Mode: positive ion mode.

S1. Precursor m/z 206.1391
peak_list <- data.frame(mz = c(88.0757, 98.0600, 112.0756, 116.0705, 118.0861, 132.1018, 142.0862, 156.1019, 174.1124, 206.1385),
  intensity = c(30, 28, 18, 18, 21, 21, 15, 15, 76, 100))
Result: The ion is C9H20NO4+. A better scan would help confirm this. RT = 39 s.
Peak assignments: 206.1385 = C9H20NO4+ (precursor) | 174.1124 = C8H16NO3+ (CH4O lost) | 156.1019 = C8H14NO2+ (CH6O2 lost) | 142.0862 = C7H12NO2+ (C2H8O2 lost) | 132.1018 = C6H14NO2+ (C3H6O2 lost) | 118.0861 = C5H12NO2+ (C4H8O2 lost) | 116.0705 = C5H10NO2+ (C4H10O2 lost) | 112.0756 = C6H10NO+ (C3H10O3 lost) | 98.0600 = C5H8NO+ (C4H12O3 lost) | 88.0757 = C4H10NO+ (C5H10O3 lost)

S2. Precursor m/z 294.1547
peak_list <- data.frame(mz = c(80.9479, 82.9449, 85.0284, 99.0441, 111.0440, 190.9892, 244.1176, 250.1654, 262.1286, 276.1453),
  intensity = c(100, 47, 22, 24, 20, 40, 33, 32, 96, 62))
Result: C12H24NO7+; most likely C12H23NO7 as [M+H]+. No structure assigned. RT = 41 s.
Peak assignments: 276.1453 = C12H22NO6+ (H2O lost) | 262.1286 = C11H20NO6+ (CH4O lost) | 250.1654 = C11H24NO5+ (CO2 lost) | 244.1176 = C11H18NO5+ (CH6O2 lost) | 111.0440 = C6H7O2+ (C6H17NO5 lost) | 99.0441 = C5H7O2+ (C7H17NO5 lost) | 85.0284 = C4H5O2+

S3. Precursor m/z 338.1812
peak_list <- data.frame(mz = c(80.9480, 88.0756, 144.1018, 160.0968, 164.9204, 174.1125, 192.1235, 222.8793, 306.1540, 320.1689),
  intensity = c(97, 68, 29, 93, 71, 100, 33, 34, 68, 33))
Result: C14H28NO8+; most likely C14H27NO8 as [M+H]+. No structure assigned. Class: Organooxygen compounds. A better scan would help confirm this. RT = 42 s.
Peak assignments: 320.1689 = C14H26NO7+ (H2O lost) | 306.1540 = C13H24NO7+ (CH4O lost) | 192.1235 = C8H18NO4+ (C6H10O4 lost) | 174.1125 = C8H16NO3+ (C6H12O5 lost) | 160.0968 = C7H14NO3+ (C7H14O5 lost) | 144.1018 = C7H14NO2+ (C7H14O6 lost) | 88.0756 = C4H10NO+

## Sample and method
Source given for the study: environmental samples
Acquired on: Q Exactive
Sample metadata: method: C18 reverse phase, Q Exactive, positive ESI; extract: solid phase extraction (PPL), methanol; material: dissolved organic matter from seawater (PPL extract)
Title: Lab ETNP 2017 and 2018
Tags: DOM, marine metabolomes
